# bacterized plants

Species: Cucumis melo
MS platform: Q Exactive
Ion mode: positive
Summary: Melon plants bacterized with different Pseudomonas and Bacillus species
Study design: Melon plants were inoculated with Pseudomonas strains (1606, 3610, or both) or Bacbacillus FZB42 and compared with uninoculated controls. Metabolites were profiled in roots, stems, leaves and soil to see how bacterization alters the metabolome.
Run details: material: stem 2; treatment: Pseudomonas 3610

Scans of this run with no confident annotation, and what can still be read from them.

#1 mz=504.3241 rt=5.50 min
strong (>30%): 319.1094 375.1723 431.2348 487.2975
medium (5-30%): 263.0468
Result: [M+NH4]+ of C29H43O4P; best candidate, uncertain: CC(C)(C)c1cc2c(c(C(C)(C)C)c1)OP(=O)(O)Oc1c(cc(C(C)(C)C)cc1C(C)(C)C)C2. (p = 0.63).
Chance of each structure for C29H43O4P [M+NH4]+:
- CC(C)(C)c1cc2c(c(C(C)(C)C)c1)OP(=O)(O)Oc1c(cc(C(C)(C)C)cc1C(C)(C)C)C2 0.63
- something else 0.37
Assigned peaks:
- 263.0468 C13H12O4P+
- 319.1094 C17H20O4P+
- 375.1723 C21H28O4P+
- 431.2348 C25H36O4P+
- 487.2975 C29H44O4P+

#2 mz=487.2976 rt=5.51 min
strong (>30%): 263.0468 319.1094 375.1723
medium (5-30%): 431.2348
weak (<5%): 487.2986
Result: [M+H]+ of C29H43O4P; best candidate, uncertain: CC(C)(C)c1cc2c(c(C(C)(C)C)c1)OP(=O)(O)Oc1c(cc(C(C)(C)C)cc1C(C)(C)C)C2. Likely class: Organic phosphoric acids and derivatives. (p = 0.54).
Chance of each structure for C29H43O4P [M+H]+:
- CC(C)(C)c1cc2c(c(C(C)(C)C)c1)OP(=O)(O)Oc1c(cc(C(C)(C)C)cc1C(C)(C)C)C2 0.54
- CC(C)(C)c1ccc2c(C(C)(C)C)c1Cc1c(C(C)(C)C)ccc(c1C(C)(C)C)OP(=O)(O)O2 0.04
- COP1(=O)Oc2c(cc(C(C)(C)C)cc2C(C)(C)C)-c2cc(C(C)(C)C)cc(C(C)(C)C)c2O1 0.04
- CC(C)(C)c1cc2c(c(C(C)(C)C)c1)Cc1c(cc(C(C)(C)C)cc1C(C)(C)C)OP(=O)(O)O2 0.04
- something else 0.34
Assigned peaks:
- 263.0468 C13H12O4P+
- 319.1094 C17H20O4P+
- 375.1723 C21H28O4P+
- 431.2348 C25H36O4P+
- 487.2986 C29H44O4P+ precursor

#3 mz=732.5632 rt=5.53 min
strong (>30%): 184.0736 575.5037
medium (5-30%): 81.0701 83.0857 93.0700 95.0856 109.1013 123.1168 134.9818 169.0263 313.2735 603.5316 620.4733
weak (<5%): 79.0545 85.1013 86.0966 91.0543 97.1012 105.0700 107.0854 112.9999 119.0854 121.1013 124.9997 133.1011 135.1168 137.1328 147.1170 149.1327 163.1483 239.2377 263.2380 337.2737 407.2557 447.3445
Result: Small ions: 123.1168 C9H15+, 109.1013 C8H13+, 95.0856 C7H11+, 93.0700 C7H9+, 83.0857 C6H11+, 81.0701 C6H9+.

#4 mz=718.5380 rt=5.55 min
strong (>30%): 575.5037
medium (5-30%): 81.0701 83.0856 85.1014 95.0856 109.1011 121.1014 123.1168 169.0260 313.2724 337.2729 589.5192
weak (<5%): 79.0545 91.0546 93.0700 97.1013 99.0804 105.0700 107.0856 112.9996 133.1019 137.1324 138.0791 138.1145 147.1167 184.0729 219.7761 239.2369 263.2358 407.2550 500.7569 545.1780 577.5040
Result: [M+NH4]+ of C39H73O8P; a weak lead is 1-palmitoyl-2-linoleoyl-glycero-3-phosphoethanol, CCCCCC=CCC=CCCCCCCCC(=O)OC(COC(=O)CCCCCCCCCCCCCCC)COP(=O)(O)OCC or something close to it. Likely class: Glycerophospholipids. (p = 0.63).
Chance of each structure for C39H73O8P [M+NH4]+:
- 1-palmitoyl-2-linoleoyl-glycero-3-phosphoethanol, CCCCCC=CCC=CCCCCCCCC(=O)OC(COC(=O)CCCCCCCCCCCCCCC)COP(=O)(O)OCC 0.63
- CCCCCC=CCC=CCCCCCCCC(=O)OCC(COP(=O)(O)OCC)OC(=O)CCCCCCCCCCCCCCC 0.10
- CCCCCCCC=CCCCCCCCC(=O)OCC(COP(=O)(O)OCC)OC(=O)CCCCCCCC=CCCCCCCC 0.03
- something else 0.24
Assigned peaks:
- 81.0701 C6H9+
- 83.0856 C6H11+
- 85.1014 C6H13+
- 95.0856 C7H11+
- 109.1011 C8H13+
- 121.1014 C9H13+
- 123.1168 C9H15+
- 169.0260 C4H10O5P+
- 337.2729 C21H37O3+
- 575.5037 C37H67O4+
- 589.5192 C38H69O4+

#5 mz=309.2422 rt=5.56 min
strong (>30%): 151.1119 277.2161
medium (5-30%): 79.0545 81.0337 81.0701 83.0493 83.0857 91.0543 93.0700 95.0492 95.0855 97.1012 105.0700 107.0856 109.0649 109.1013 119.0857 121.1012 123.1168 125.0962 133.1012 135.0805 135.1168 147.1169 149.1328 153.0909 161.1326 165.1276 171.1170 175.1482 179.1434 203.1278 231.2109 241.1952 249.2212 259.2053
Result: Likely the lipid FA 18:3;O methyl ester (C19H32O3, [M+H]+). (p = 0.75).
Assigned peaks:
- 79.0545 C6H7+
- 81.0337 C5H5O+
- 81.0701 C6H9+
- 83.0493 C5H7O+
- 83.0857 C6H11+
- 91.0543 C7H7+
- 93.0700 C7H9+
- 95.0492 C6H7O+
- 95.0855 C7H11+
- 97.1012 C7H13+
- 105.0700 C8H9+
- 107.0856 C8H11+
- 109.0649 C7H9O+
- 109.1013 C8H13+
- 119.0857 C9H11+
- 121.1012 C9H13+
- 123.1168 C9H15+
- 125.0962 C8H13O+
- 133.1012 C10H13+
- 135.0805 C9H11O+
- 135.1168 C10H15+
- 147.1169 C11H15+
- 149.1328 C11H17+
- 151.1119 C10H15O+
- 153.0909 C9H13O2+
- 161.1326 C12H17+
- 165.1276 C11H17O+
- 175.1482 C13H19+
- 179.1434 C12H19O+
- 231.2109 C17H27+
- 241.1952 C18H25+
- 249.2212 C17H29O+
- 259.2053 C18H27O+
- 277.2161 C18H29O2+

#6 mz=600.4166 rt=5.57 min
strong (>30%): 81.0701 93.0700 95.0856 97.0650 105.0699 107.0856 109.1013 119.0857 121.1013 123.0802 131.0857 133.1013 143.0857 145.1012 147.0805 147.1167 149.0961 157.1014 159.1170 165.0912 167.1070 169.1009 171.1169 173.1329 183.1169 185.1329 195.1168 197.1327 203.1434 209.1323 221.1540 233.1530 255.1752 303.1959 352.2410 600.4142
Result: Tentative composition C40H55O4+. What was isolated is the M+1 isotope of that ion. (p = 0.62)

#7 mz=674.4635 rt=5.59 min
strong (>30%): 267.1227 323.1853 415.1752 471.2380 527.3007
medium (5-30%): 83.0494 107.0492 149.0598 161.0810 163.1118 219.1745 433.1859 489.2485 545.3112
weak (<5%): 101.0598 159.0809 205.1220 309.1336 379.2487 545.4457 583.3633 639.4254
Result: Likely CC(C)(C)c1cc(CCC(=O)OCC(CO)(CO)COC(=O)CCc2cc(C(C)(C)C)c(O)c(C(C)(C)C)c2)cc(C(C)(C)C)c1O (C39H60O8, [M+NH4]+). Likely class: Benzene and substituted derivatives. (p = 0.77).
Chance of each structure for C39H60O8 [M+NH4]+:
- CC(C)(C)c1cc(CCC(=O)OCC(CO)(CO)COC(=O)CCc2cc(C(C)(C)C)c(O)c(C(C)(C)C)c2)cc(C(C)(C)C)c1O 0.77
- something else 0.23
Assigned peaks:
- 83.0494 C5H7O+
- 101.0598 C5H9O2+
- 107.0492 C7H7O+ hydroxybenzyl
- 149.0598 C9H9O2+
- 161.0810 C7H13O4+
- 163.1118 C11H15O+
- 219.1745 C15H23O+
- 267.1227 C14H19O5+
- 323.1853 C18H27O5+
- 379.2487 C22H35O5+
- 433.1859 C23H29O8+
- 489.2485 C27H37O8+
- 545.3112 C31H45O8+

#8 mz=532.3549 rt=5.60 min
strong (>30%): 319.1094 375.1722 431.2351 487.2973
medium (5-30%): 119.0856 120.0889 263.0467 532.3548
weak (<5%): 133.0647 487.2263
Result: Tentative composition C31H48NO6+. What was isolated is the M+2 isotope of that ion.

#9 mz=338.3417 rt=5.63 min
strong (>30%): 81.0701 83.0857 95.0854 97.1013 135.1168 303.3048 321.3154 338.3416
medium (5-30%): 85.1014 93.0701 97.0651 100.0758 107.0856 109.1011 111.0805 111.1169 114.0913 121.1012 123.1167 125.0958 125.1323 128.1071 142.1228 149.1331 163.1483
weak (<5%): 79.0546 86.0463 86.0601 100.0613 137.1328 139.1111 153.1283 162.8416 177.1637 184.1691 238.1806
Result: A weak lead: FA 22:1 amide, C22H43NO, [M+H]+. (p = 0.53).
Assigned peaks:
- 79.0546 C6H7+
- 81.0701 C6H9+
- 83.0857 C6H11+
- 85.1014 C6H13+
- 86.0601 C4H8NO+
- 93.0701 C7H9+
- 95.0854 C7H11+
- 97.0651 C6H9O+
- 97.1013 C7H13+
- 100.0758 C5H10NO+
- 107.0856 C8H11+
- 109.1011 C8H13+
- 111.0805 C7H11O+
- 111.1169 C8H15+
- 114.0913 C6H12NO+
- 121.1012 C9H13+
- 123.1167 C9H15+
- 125.0958 C8H13O+
- 125.1323 C9H17+
- 128.1071 C7H14NO+
- 135.1168 C10H15+
- 137.1328 C10H17+
- 139.1111 C9H15O+
- 142.1228 C8H16NO+
- 149.1331 C11H17+
- 153.1283 C10H17O+
- 163.1483 C12H19+
- 177.1637 C13H21+
- 184.1691 C11H22NO+
- 303.3048 C22H39+
- 321.3154 C22H41O+
- 338.3416 C22H44NO+ precursor

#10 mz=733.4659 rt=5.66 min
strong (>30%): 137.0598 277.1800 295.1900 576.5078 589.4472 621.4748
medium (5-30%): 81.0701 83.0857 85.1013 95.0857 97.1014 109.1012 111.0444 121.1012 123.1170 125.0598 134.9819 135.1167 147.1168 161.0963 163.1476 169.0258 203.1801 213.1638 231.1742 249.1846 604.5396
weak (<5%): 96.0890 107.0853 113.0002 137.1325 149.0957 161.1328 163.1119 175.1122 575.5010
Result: Small ions: 163.1476 C12H19+, 147.1168 C11H15+, 135.1167 C10H15+, 125.0598 C7H9O2+, 123.1170 C9H15+, 121.1012 C9H13+, 111.0444 C6H7O2+, 109.1012 C8H13+, 97.1014 C7H13+, 95.0857 C7H11+, 85.1013 C6H13+, 83.0857 C6H11+, 81.0701 C6H9+.

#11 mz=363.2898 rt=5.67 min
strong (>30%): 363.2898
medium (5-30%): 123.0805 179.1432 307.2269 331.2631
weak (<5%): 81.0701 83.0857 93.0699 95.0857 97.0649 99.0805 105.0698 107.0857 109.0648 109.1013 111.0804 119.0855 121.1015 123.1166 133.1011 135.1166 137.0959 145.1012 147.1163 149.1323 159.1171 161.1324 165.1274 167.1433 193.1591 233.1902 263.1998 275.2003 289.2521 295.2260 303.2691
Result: [M+H]+ of C23H38O3; a weak lead is methyl 11-(3,4-dimethyl-5-pentylfuran-2-yl)undec-10-enoate, CCCCCc1oc(C=CCCCCCCCCC(=O)OC)c(C)c1C or something close to it. Likely class: Fatty Acyls. (p = 0.54).
Chance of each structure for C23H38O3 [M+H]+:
- methyl 11-(3,4-dimethyl-5-pentylfuran-2-yl)undec-10-enoate, CCCCCc1oc(C=CCCCCCCCCC(=O)OC)c(C)c1C 0.54
- something else 0.46
Assigned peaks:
- 81.0701 C6H9+
- 93.0699 C7H9+
- 95.0857 C7H11+
- 97.0649 C6H9O+
- 105.0698 C8H9+
- 107.0857 C8H11+
- 109.0648 C7H9O+
- 109.1013 C8H13+
- 111.0804 C7H11O+
- 119.0855 C9H11+
- 121.1015 C9H13+
- 123.0805 C8H11O+
- 123.1166 C9H15+
- 133.1011 C10H13+
- 135.1166 C10H15+
- 137.0959 C9H13O+
- 147.1163 C11H15+
- 149.1323 C11H17+
- 159.1171 C12H15+
- 161.1324 C12H17+
- 167.1433 C11H19O+
- 179.1432 C12H19O+
- 193.1591 C13H21O+
- 263.1998 C17H27O2+
- 275.2003 C18H27O2+
- 289.2521 C20H33O+
- 295.2260 C18H31O3+
- 307.2269 C19H31O3+
- 331.2631 C22H35O2+
- 363.2898 C23H39O3+ precursor

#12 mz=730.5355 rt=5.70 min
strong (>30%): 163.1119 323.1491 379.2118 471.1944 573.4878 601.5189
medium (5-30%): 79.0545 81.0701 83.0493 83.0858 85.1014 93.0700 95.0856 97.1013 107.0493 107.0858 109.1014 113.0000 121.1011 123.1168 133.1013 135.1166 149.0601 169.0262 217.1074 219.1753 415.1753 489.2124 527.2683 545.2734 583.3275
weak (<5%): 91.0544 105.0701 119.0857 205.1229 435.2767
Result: Tentative composition C40H77NO8P+. A better scan would help confirm this. (p = 0.73).
Assigned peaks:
- 79.0545 C6H7+
- 81.0701 C6H9+
- 83.0493 C5H7O+
- 83.0858 C6H11+
- 85.1014 C6H13+
- 91.0544 C7H7+
- 93.0700 C7H9+
- 95.0856 C7H11+
- 97.1013 C7H13+
- 105.0701 C8H9+
- 107.0493 C7H7O+
- 107.0858 C8H11+
- 109.1014 C8H13+
- 113.0000 CH6O4P+
- 119.0857 C9H11+
- 121.1011 C9H13+
- 123.1168 C9H15+
- 133.1013 C10H13+
- 135.1166 C10H15+
- 149.0601 C9H9O2+
- 163.1119 C11H15O+
- 169.0262 C4H10O5P+
- 205.1229 C13H17O2+
- 217.1074 C10H17O5+
- 219.1753 C15H23O+
- 573.4878 C37H65O4+
- 601.5189 C39H69O4+

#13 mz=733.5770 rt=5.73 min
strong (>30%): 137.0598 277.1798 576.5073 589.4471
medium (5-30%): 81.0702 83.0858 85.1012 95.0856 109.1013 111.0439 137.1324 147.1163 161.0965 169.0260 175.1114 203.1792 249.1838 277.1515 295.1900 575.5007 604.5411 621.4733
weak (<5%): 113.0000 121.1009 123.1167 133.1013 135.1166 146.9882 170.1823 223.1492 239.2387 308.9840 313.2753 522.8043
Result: Small ions: 147.1163 C11H15+, 137.1324 C10H17+, 111.0439 C6H7O2+, 109.1013 C8H13+, 95.0856 C7H11+, 85.1012 C6H13+, 83.0858 C6H11+, 81.0702 C6H9+.

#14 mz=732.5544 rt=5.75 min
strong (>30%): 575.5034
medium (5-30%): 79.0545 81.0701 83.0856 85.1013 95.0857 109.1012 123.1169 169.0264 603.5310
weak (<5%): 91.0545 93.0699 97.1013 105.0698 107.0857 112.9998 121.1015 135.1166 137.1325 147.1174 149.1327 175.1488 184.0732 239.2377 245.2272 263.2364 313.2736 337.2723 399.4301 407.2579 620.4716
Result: Ion C40H79NO8P+, likely [M+NH4]+ of C40H75O8P; structure open. Likely class: Glycerophospholipids. (p = 0.98).
Chance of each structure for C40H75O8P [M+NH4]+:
- CCCCCC=CCC=CCCCCCCCC(=O)OC(COC(=O)CCCCCCCCCCCCCCC)COP(=O)(O)OCCC 0.30
- CCCCCC=CCC=CCCCCCCCCCC(=O)OC(COC(=O)CCCCCCCCCCCCCCC)COP(=O)(O)OC 0.15
- CCCCCCCCC=CCCCCCCCC(=O)OCC(COP(=O)(O)OC)OC(=O)CCCCCCCC=CCCCCCCCC 0.12
- something else 0.43
Assigned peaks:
- 79.0545 C6H7+
- 81.0701 C6H9+
- 83.0856 C6H11+
- 85.1013 C6H13+
- 95.0857 C7H11+
- 97.1013 C7H13+
- 109.1012 C8H13+
- 112.9998 CH6O4P+
- 121.1015 C9H13+
- 123.1169 C9H15+
- 169.0264 C4H10O5P+
- 313.2736 C19H37O3+
- 575.5034 C37H67O4+

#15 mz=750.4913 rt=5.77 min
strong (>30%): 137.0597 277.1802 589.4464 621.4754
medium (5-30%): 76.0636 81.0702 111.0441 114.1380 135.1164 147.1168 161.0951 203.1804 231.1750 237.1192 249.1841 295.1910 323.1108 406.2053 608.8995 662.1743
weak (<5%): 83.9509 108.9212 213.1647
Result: Small ions: 147.1168 C11H15+, 135.1164 C10H15+, 111.0441 C6H7O2+, 81.0702 C6H9+.
